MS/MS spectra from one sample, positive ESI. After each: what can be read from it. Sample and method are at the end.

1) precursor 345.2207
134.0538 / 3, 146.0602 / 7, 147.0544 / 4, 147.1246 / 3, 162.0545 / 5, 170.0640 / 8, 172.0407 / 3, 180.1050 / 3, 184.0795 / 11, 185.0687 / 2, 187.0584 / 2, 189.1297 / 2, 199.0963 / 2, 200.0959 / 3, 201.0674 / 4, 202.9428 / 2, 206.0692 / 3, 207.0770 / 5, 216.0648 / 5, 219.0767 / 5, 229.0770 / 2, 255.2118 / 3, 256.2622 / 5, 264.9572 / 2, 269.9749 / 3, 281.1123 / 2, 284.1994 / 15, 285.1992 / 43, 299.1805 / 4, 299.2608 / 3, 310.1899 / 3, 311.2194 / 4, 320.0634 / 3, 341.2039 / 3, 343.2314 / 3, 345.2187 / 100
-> Best ion formula, uncertain: C20H29N2O3+. This scan alone may not settle the call. RT 5.8 min.
Peak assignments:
  345.2187 C20H29N2O3+ precursor
  299.1805 C18H23N2O2+ (loss of C2H6O)
  285.1992 C18H25N2O+ (loss of C2H4O2)
  255.2118 C19H27+ (loss of CH2N2O3)
  219.0767 C11H11N2O3+
  216.0648 C12H10NO3+
  207.0770 C10H11N2O3+
  201.0674 C11H9N2O2+
  189.1297 C13H17O+
  180.1050 C10H14NO2+
  172.0407 C10H6NO2+
  162.0545 C9H8NO2+
  147.0544 C8H7N2O+
  146.0602 C9H8NO+

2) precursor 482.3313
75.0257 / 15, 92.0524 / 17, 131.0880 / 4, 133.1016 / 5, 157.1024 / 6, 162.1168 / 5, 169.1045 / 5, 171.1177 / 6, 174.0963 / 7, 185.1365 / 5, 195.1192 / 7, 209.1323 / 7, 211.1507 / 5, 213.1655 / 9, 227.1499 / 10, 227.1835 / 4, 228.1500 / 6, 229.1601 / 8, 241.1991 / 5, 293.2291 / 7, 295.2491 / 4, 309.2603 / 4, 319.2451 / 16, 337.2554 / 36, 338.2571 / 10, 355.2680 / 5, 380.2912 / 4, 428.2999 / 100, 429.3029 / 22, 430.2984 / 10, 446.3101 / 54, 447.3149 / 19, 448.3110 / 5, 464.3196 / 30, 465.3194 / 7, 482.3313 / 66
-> Tentatively CSCCNC(=O)CCC(C)C1CCC2C3C(O)CC4CC(O)CCC4(C)C3CC(O)C12C or a related isomer (C27H47NO4S, [M+H]+). Likely class: Steroids and steroid derivatives. RT 5.9 min.
Peak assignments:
  482.3313 C27H48NO4S+ precursor
  464.3196 C27H46NO3S+ (loss of H2O)
  446.3101 C27H44NO2S+ (loss of 2 H2O)
  430.2984 C23H44NO4S+ (loss of C4H4)
  428.2999 C27H42NOS+ (loss of 3 H2O)
  309.2603 C20H37S+
  293.2291 C19H33S+
  229.1601 C16H21O+
  227.1499 C13H23OS+
  213.1655 C16H21+
  209.1323 C16H17+
  185.1365 C11H21S+
  174.0963 C8H16NOS+
  171.1177 C13H15+
  169.1045 C10H17S+
  157.1024 C12H13+
  133.1016 C10H13+
  92.0524 C3H10NS+
  75.0257 C3H7S+
Candidates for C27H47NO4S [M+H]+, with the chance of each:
  0.41 CSCCNC(=O)CCC(C)C1CCC2C3C(O)CC4CC(O)CCC4(C)C3CC(O)C12C
  0.12 CSCCNC(=O)CCC(C)C1CCC2C3C(O)C(O)C4CC(O)CCC4(C)C3CCC12C
  0.47 none of these

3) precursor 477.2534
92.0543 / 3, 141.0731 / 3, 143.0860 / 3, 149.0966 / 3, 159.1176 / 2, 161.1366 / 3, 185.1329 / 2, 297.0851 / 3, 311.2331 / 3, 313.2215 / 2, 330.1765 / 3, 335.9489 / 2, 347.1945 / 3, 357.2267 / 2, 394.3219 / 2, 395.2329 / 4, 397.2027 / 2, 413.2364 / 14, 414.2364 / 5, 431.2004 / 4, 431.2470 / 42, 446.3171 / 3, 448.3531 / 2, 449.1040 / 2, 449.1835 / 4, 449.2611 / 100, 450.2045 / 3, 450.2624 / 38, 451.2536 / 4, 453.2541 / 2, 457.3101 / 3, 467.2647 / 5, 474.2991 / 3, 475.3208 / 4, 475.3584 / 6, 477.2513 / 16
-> Mass differences fit CO to 449.2611, CH2O2 to 431.2470, CH2O2 + H2O to 413.2364. No formula scored well. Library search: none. RT 5.9 min.

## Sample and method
Organism: Mus musculus
Acquired on: maXis
Preparation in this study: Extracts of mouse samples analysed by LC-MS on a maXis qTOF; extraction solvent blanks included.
Run details: genotype: Cd8a knockout; model: MUP-uPA
Dataset: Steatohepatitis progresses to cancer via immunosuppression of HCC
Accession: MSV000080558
